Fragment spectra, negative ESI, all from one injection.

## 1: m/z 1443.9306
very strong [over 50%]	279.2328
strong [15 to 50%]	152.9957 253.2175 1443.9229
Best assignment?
Best ion formula, uncertain: C79H138NaO17P2-. Class: Glycerophospholipids. This ion alone may not settle the call. CE 27.5.

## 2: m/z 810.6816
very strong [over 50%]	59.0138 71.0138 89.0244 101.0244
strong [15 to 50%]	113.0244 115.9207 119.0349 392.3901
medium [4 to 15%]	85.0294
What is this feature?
Best ion formula, uncertain: C48H92NO8-. CE 27.5.

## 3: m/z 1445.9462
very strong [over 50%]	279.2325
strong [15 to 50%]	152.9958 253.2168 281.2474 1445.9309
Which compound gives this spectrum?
Ion C79H140NaO17P2-, likely [M+Na-2H]- of C79H142O17P2; structure open. Class: Glycerophospholipids. This ion alone may not settle the call. CE 27.5.

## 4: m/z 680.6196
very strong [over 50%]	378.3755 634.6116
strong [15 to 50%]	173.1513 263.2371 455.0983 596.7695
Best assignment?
The ion is C42H82NO5-. CE 27.5.

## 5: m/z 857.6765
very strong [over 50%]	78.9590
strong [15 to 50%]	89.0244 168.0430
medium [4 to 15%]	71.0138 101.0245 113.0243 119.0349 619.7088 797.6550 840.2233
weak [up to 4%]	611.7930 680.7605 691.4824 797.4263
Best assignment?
Unknown. CE 27.5.

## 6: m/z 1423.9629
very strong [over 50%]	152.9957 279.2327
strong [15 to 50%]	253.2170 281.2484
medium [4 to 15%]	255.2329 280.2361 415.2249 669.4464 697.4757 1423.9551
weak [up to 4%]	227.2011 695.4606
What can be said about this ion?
Main product ions: 281.2484 C18H33O2-, 279.2327 C18H31O2-, 253.2170 C16H29O2-, 152.9957 C3H6O5P-. Ion C79H141O17P2-, likely [M-H]- of C79H142O17P2; structure open. CE 27.5.

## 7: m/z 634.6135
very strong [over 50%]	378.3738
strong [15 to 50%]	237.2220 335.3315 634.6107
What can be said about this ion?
Assigned ions: 378.3738 C25H48NO-, 335.3315 C23H43O-, 237.2220 C16H29O-. Ion C41H80NO3-, likely [M-H]- of C41H81NO3; structure open. CE 27.5.

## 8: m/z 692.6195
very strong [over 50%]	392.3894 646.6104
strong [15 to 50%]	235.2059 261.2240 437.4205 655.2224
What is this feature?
The ion is C43H82NO5-. CE 27.5.

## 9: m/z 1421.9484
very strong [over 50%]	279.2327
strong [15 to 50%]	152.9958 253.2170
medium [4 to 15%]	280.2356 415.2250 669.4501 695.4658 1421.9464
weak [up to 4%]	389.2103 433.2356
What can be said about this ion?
Ion C79H139O17P2-, likely [M-H]- of C79H140O17P2; structure open. Class: Glycerophospholipids. CE 27.5.

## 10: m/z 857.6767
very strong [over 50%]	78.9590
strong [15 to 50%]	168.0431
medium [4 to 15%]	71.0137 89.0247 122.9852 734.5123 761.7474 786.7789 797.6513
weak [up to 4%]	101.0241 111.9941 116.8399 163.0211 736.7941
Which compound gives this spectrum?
Unknown. CE 27.5.

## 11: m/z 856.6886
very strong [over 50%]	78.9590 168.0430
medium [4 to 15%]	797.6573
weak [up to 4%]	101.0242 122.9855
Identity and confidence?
Best ion formula, uncertain: C49H94NO10-. A better scan would help confirm this. Some main peaks are unassigned, so the spectrum may be mixed. CE 27.5.

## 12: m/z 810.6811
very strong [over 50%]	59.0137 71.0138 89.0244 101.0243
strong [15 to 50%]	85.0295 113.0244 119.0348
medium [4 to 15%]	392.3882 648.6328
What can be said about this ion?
Best ion formula, uncertain: C48H92NO8-. CE 27.5.

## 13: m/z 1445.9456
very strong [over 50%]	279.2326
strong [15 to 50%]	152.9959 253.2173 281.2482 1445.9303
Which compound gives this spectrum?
Ion C79H140NaO17P2-, likely [M+Na-2H]- of C79H142O17P2; structure open. Class: Glycerophospholipids. This ion alone may not settle the call. CE 27.5.

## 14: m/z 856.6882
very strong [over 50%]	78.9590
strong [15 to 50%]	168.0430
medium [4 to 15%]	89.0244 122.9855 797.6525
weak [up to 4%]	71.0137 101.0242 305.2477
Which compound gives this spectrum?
Best ion formula, uncertain: C49H94NO10-. A better scan would help confirm this. Some main peaks are unassigned, so the spectrum may be mixed. CE 27.5.

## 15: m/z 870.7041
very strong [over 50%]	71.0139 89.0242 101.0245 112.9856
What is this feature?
Best ion formula, uncertain: C50H96NO10-. CE 27.5.
